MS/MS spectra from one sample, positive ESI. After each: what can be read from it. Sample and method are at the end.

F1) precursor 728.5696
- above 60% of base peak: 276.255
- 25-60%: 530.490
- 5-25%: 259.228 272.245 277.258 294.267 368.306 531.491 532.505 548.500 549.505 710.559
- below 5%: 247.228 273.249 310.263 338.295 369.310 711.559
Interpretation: Best ion formula, uncertain: C41H78NO9+. A better scan would help confirm this. RT 7.1 min.

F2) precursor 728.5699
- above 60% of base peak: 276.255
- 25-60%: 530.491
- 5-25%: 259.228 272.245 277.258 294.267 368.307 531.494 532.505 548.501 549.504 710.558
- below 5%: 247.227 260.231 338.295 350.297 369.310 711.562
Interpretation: Best ion formula, uncertain: C41H78NO9+. A better scan would help confirm this. RT 7.1 min.

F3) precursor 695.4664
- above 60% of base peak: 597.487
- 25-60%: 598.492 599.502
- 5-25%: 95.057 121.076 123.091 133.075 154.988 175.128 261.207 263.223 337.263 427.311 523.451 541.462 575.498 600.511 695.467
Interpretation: Best ion formula, uncertain: C39H68O8P+. RT 7.0 min.
Peak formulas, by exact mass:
m/z 695.467 C39H68O8P+ (precursor)
m/z 600.511 C39H68O4+•
m/z 599.502 C39H67O4+ (HO4P lost)
m/z 597.487 C39H65O4+ (H3PO4 lost)
m/z 541.462 C36H61O3+
m/z 261.207 C14H29O4+

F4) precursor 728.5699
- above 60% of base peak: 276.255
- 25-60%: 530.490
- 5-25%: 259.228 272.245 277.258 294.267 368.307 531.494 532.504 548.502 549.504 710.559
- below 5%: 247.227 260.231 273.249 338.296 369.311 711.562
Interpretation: Best ion formula, uncertain: C41H78NO9+. A better scan would help confirm this. RT 7.1 min.

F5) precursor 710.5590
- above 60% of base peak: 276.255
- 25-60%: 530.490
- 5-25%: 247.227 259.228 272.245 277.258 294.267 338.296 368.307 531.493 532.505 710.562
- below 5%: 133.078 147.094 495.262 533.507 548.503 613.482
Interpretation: Best ion formula, uncertain: C41H76NO8+. A better scan would help confirm this. RT 7.1 min.

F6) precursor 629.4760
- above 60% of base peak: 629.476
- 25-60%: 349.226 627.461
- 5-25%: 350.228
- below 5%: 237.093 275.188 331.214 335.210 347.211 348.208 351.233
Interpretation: Best ion formula, uncertain: C37H66NaO6+. The call may need more than this one scan. RT 7.0 min.

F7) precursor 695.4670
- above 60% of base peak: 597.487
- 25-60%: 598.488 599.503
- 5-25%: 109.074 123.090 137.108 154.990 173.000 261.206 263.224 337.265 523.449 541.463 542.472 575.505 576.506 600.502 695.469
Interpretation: Best ion formula, uncertain: C39H68O8P+. RT 7.0 min.
Peak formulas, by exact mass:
m/z 695.469 C39H68O8P+ (precursor)
m/z 599.503 C39H67O4+ (HO4P lost)
m/z 597.487 C39H65O4+ (H3PO4 lost)
m/z 575.505 C37H67O4+
m/z 541.463 C36H61O3+
m/z 261.206 C14H29O4+
m/z 173.000 C6H6O4P+
m/z 154.990 C6H4O3P+

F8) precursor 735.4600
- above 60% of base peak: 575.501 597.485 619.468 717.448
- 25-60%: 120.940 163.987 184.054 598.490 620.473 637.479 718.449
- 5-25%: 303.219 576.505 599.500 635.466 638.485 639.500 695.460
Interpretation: Best ion formula, uncertain: C39H69NaO9P+. A better scan would help confirm this. RT 7.0 min.

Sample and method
Organism: Coprinopsis atramentaria
MS platform: impact HD
Study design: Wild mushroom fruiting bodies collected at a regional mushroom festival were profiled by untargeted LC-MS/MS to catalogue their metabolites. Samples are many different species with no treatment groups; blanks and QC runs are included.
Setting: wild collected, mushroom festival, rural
Extract: methanol
Material: mushroom fruiting body tissue
Title: Mount Pisgah Mushrooms 2019 Samples
Repository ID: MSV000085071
